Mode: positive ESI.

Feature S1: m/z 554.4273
85.101 232 C6H13+
87.044 268 C4H7O2+
89.060 639 C4H9O2+
97.101 72 C7H13+
103.039 999 C4H7O3+
103.075 202 C5H11O2+
117.091 60 C6H13O2+
131.070 67 C6H11O3+
133.086 212 C6H13O3+
147.065 85 C6H11O4+
Annotation: [M+NH4]+ of C28H56O9; probably CCCCCCCCCCCCCCOCCOCCOCCOCCOCCOCCOCC(=O)O or a near isomer. Class: Carboxylic acids and derivatives. (p = 0.72). Elutes at 7.2 min.
Candidates for C28H56O9 [M+NH4]+, with the chance of each: CCCCCCCCCCCCCCOCCOCCOCCOCCOCCOCCOCC(=O)O (0.72); not listed (0.28)

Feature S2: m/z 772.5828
85.101 466 C6H13+
87.044 222 C4H7O2+
89.060 999 C4H9O2+
97.101 108 C7H13+
115.076 215 C6H11O2+
117.091 237 C6H13O2+
133.086 189 C6H13O3+
177.112 106 C8H17O4+
257.248 95 C16H33O2+
772.582 274 precursor
Annotation: [M+NH4]+ of C39H78O13; a weak lead is C=CCOCCOCCOCCOCCOCCOCCOCCOCCOCCOCCOCCOCCOCCCCCCCCCCCC or something close to it. (p = 0.50). Elutes at 7.2 min.
Candidates for C39H78O13 [M+NH4]+, with the chance of each: C=CCOCCOCCOCCOCCOCCOCCOCCOCCOCCOCCOCCOCCOCCCCCCCCCCCC (0.32); CCCCCCCCCCCCOCCOCCOCCOCCOCCOCCOCCOCCOCCOCCOCCOC1CCCCO1 (0.05); not listed (0.63)

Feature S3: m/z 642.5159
85.101 461 C6H13+
87.044 130 C4H7O2+
89.060 999 C4H9O2+
97.101 82 C7H13+
111.117 56 C8H15+
117.091 167 C6H13O2+
133.086 134 C6H13O3+
177.112 101 C8H17O4+
257.248 162 C16H33O2+
301.274 70 C18H37O3+
Annotation: Likely formula C33H68O10 ([M+NH4]+, ion C33H72NO10+). Class: Organooxygen compounds. (p = 1.00). Elutes at 7.2 min.
Candidates for C33H68O10 [M+NH4]+, with the chance of each: CCCCCCCCCCCCOCCOCCOCCOCCOCCOCCOCCOCCOCCOC(C)C (0.17); not listed (0.83)

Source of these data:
Study organism: Homo sapiens
MS platform: Q Exactive
Study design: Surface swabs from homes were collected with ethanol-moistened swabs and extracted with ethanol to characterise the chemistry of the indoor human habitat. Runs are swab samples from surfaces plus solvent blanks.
Extract: ethanol
Setting: house
Material: surface swab
Project: Homechem LCMS data
